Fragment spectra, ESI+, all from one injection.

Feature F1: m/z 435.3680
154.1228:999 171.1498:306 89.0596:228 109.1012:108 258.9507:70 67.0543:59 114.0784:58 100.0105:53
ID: Fragments with one fitting formula: 154.1228 C9H16NO+, 109.1012 C8H13+, 89.0596 C4H9O2+, 67.0543 C5H7+. No confident formula. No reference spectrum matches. RT = 992 s

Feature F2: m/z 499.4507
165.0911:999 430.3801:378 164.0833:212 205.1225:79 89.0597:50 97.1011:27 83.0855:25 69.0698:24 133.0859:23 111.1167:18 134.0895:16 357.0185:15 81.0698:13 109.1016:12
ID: C34H59O2+; most likely C34H58O2 as [M+H]+. No structure assigned. Class: Prenol lipids. RT = 997 s.
Ranked candidates for C34H58O2 [M+H]+: CC(C)=CCOc1c(C)c(C)c2c(c1C)CCC(C)(CCCC(C)CCCC(C)CCCC(C)C)O2 (in silico) 12% | CC(C)=CCC1Cc2c(C)c(O)c(C)c(C)c2OC1(C)CCCC(C)CCCC(C)CCCC(C)C 7% | other 81%
Peaks: 430.3801 C29H50O2+• | 205.1225 C13H17O2+ | 165.0911 C10H13O2+ | 164.0833 C10H12O2+•

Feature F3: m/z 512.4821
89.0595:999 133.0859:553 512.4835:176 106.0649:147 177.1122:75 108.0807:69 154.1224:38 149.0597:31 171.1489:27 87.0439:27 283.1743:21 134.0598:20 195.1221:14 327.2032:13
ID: Ion formula probably C35H62NO+. Another ion of the same compound would help confirm this. Much of the strong signal is not assigned to this ion. RT = 1005 s

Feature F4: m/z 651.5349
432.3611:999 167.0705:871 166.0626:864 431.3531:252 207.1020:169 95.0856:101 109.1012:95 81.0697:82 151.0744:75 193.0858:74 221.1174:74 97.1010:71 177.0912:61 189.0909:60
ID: Formula candidates: C43H71O4+, score 0.83; C35H75N2O6S+, score 0.17. The first would be C43H70O4 as [M+H]+. If C43H71O4+: peaks explained: 431.3531 C28H47O3+, 221.1174 C13H17O3+, 207.1020 C12H15O3+, 193.0858 C11H13O3+, 189.0909 C12H13O2+, 177.0912 C11H13O2+, 167.0705 C9H11O3+, 151.0744 C9H11O2+, 109.1012 C8H13+, 97.1010 C7H13+, 95.0856 C7H11+, 81.0697 C6H9+. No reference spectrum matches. RT = 1015 s

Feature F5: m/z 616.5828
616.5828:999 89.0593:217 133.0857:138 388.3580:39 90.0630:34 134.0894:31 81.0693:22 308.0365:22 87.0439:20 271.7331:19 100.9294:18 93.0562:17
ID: Fragments with one fitting formula: 133.0857 C6H13O3+, 89.0593 C4H9O2+, 87.0439 C4H7O2+, 81.0693 C6H9+. No confident formula. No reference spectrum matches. RT = 1018 s

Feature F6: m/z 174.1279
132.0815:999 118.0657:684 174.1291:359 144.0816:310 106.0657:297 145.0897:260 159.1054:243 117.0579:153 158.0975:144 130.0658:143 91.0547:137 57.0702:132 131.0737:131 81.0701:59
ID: Mass differences fit C3H6 to 132.0815, C4H8 to 118.0657, C5H8 to 106.0657. Fragments with one fitting formula: 118.0657 C8H8N+, 106.0657 C7H8N+, 91.0547 C7H7+, 81.0701 C6H9+. No confident formula. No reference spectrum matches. RT = 1027 s

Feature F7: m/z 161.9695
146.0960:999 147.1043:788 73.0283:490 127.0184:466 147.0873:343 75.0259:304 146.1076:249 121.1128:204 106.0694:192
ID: No confident formula. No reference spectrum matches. RT = 1029 s

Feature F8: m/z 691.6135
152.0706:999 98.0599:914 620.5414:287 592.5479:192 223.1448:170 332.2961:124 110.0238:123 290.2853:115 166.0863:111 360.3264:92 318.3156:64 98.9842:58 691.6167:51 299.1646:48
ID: Fragments with one fitting formula: 152.0706 C8H10NO2+, 110.0238 C5H4NO2+, 98.0599 C5H8NO+. No confident formula. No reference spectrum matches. RT = 1035 s

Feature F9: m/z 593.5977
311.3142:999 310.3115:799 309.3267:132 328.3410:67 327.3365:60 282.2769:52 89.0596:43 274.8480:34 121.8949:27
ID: Ion formula probably C38H77N2O2+. The call may need more than this one scan. Much of the strong signal is not assigned to this ion. RT = 1039 s

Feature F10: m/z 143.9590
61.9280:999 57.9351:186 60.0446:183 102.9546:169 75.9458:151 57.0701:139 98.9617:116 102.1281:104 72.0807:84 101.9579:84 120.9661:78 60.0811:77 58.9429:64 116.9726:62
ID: Reads as inorganic or metal-containing ion. RT = 1042 s

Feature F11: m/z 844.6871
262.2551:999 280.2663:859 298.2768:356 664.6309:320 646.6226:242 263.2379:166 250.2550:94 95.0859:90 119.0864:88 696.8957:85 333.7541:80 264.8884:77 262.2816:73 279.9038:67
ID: Fragments with one fitting formula: 95.0859 C7H11+. No confident formula. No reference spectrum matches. RT = 1045 s

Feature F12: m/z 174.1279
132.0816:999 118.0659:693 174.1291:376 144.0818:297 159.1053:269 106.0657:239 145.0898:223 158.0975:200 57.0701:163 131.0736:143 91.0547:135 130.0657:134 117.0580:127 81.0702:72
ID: Mass differences fit C3H6 to 132.0816, C4H8 to 118.0659, C5H8 to 106.0657. Fragments with one fitting formula: 106.0657 C7H8N+, 91.0547 C7H7+, 81.0702 C6H9+. No confident formula. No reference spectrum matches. RT = 1052 s

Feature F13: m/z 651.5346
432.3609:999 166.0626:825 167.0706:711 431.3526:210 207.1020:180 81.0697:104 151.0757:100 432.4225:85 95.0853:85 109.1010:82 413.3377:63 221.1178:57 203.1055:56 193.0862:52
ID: Formula candidates: C43H71O4+, score 0.68. The first would be C43H70O4 as [M+H]+. If C43H71O4+: assigned ions: 431.3526 C28H47O3+, 221.1178 C13H17O3+, 207.1020 C12H15O3+, 193.0862 C11H13O3+, 167.0706 C9H11O3+, 151.0757 C9H11O2+, 109.1010 C8H13+, 95.0853 C7H11+, 81.0697 C6H9+. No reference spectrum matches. RT = 1054 s

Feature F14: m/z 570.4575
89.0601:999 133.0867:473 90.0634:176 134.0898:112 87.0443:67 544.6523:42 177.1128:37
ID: Ion formula probably C29H64NO9+. The call may need more than this one scan. RT = 1059 s.
Peaks: 133.0867 C6H13O3+ | 89.0601 C4H9O2+ | 87.0443 C4H7O2+

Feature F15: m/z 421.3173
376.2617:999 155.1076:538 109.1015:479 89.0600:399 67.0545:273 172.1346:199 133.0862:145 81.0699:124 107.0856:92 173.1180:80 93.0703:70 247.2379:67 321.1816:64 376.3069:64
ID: Fragments with one fitting formula: 133.0862 C6H13O3+, 109.1015 C8H13+, 107.0856 C8H11+, 93.0703 C7H9+, 89.0600 C4H9O2+, 81.0699 C6H9+, 67.0545 C5H7+. No confident formula. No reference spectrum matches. RT = 1067 s

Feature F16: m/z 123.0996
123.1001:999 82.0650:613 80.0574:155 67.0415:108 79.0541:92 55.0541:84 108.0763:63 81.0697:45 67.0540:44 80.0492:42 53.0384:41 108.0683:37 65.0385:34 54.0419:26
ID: No confident formula. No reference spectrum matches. RT = 1070 s

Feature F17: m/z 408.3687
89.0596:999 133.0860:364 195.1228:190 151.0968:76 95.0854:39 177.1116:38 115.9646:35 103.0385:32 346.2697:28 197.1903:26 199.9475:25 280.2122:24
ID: Tentatively 2-[2-[2-(2-tetradecoxyethoxy)ethoxy]ethoxy]ethanol, CCCCCCCCCCCCCCOCCOCCOCCOCCO or a related isomer (C22H46O5, [M+NH4]+). Class: Organooxygen compounds. RT = 1081 s.
Ranked candidates for C22H46O5 [M+NH4]+: 2-[2-[2-(2-tetradecoxyethoxy)ethoxy]ethoxy]ethanol, CCCCCCCCCCCCCCOCCOCCOCCOCCO 64% | other 36%
Peaks: 195.1228 C8H19O5+ | 151.0968 C6H15O4+

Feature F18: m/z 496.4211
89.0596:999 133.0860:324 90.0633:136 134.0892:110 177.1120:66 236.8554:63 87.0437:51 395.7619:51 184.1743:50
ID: Tentatively 3,6,9,12,15,18-Hexaoxadotriacontan-1-ol, CCCCCCCCCCCCCCOCCOCCOCCOCCOCCOCCO or a related isomer (C26H54O7, [M+NH4]+). Class: Organooxygen compounds. RT = 1081 s.
Ranked candidates for C26H54O7 [M+NH4]+: 3,6,9,12,15,18-Hexaoxadotriacontan-1-ol, CCCCCCCCCCCCCCOCCOCCOCCOCCOCCOCCO 27% | other 73%
Peaks: 87.0437 C4H7O2+

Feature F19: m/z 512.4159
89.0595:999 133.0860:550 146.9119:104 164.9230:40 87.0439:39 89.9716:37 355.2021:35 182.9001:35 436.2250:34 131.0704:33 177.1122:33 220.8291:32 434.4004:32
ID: Tentatively Dodecylheptaglycol, CCCCCCCCCCCCOCCOCCOCCOCCOCCOCCOCCO or a related isomer (C26H54O8, [M+NH4]+). Class: Organooxygen compounds. RT = 1105 s.
Ranked candidates for C26H54O8 [M+NH4]+: Dodecylheptaglycol, CCCCCCCCCCCCOCCOCCOCCOCCOCCOCCOCCO 34% | other 66%
Peaks: 133.0860 C6H13O3+ | 89.0595 C4H9O2+

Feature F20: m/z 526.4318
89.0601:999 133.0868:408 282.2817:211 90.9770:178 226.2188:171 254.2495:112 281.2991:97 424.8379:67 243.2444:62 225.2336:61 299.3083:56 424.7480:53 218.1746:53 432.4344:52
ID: C27H60NO8+; most likely C27H56O8 as [M+NH4]+. No structure assigned. Class: Organooxygen compounds. A better scan would help confirm this. RT = 1108 s.
Ranked candidates for C27H56O8 [M+NH4]+: CCCCCCCCCCCCCOCCOCCOCCOCCOCCOCCOCCO 17% | CCCCCCCCCCCC(C)OCCOCCOCCOCCOCCOCCOCCO (in silico) 9% | other 74%
Peaks: 218.1746 C11H24NO3+

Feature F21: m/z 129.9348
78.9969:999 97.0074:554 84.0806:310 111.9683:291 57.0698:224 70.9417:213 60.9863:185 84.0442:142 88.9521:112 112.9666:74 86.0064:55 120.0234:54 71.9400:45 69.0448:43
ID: No confident formula. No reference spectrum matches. RT = 1113 s

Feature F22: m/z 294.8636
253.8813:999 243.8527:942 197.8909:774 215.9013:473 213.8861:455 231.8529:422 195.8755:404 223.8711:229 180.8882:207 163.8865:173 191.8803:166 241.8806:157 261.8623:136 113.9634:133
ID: Reads as inorganic or metal-containing ion. RT = 1113 s

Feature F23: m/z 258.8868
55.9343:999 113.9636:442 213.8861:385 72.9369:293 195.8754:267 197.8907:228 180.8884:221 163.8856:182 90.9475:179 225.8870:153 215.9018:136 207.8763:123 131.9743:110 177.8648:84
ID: Likely iron adduct ion: FeC5HNO6S+. RT = 1122 s

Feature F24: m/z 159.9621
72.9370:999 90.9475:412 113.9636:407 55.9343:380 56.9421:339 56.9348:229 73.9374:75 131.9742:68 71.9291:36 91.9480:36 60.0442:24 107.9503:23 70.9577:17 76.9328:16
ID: Reads as inorganic or metal-containing ion. RT = 1125 s

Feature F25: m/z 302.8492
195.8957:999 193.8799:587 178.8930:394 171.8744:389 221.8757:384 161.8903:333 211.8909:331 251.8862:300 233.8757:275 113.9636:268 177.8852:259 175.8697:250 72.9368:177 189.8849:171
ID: Reads as inorganic or metal-containing ion. RT = 1126 s

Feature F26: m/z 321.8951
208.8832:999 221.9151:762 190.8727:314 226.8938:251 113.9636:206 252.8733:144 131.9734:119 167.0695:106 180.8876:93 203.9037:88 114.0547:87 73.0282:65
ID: Reads as inorganic or metal-containing ion. RT = 1127 s

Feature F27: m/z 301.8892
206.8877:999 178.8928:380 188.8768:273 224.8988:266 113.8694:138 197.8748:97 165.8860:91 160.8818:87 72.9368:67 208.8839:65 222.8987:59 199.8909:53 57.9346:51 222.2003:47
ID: Reads as inorganic or metal-containing ion. RT = 1132 s

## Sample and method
Sample origin: Piper
Acquired on: Orbitrap ID-X
Preparation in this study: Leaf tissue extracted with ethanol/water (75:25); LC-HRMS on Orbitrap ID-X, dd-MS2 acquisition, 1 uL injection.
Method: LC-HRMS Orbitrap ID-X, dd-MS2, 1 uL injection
Material: leaf
Extract: ethanol/water 75:25
Project: Piper Plants LC-HRMS Screening
